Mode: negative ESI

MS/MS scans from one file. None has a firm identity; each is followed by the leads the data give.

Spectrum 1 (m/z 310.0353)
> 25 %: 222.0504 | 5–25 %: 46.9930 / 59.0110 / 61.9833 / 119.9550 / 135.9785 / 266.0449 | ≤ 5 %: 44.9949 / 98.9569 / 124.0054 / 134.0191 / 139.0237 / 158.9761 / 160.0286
Ion C16H8NO6-, likely [M-H]- of C16H9NO6; structure open. Much of the strong signal is not assigned to this ion.

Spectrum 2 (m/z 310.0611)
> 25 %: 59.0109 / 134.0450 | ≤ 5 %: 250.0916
Ion formula probably C11H12N5O4S-.
Possible structures for C10H11N5O2S [M+HCOO]- (probability): Nc1ncnc2c1ncn2C1SC(CO)C2OC21 0.26; not listed 0.74

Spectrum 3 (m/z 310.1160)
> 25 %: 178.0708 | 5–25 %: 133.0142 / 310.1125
[M-H]- of C12H17N5O5; a weak lead is N2,N2-Dimethylguanosine, CN(C)c1nc2c(ncn2C2OC(CO)C(O)C2O)c(=O)[nH]1 or something close to it. Likely class: Purine nucleosides.
Possible structures for C12H17N5O5 [M-H]- (probability): N2,N2-Dimethylguanosine, CN(C)c1nc2c(ncn2C2OC(CO)C(O)C2O)c(=O)[nH]1 0.29; not listed 0.71
Annotated peaks: m/z 178.0708 C7H8N5O- (C5H8O4 lost); m/z 310.1125 C12H16N5O5- (precursor)
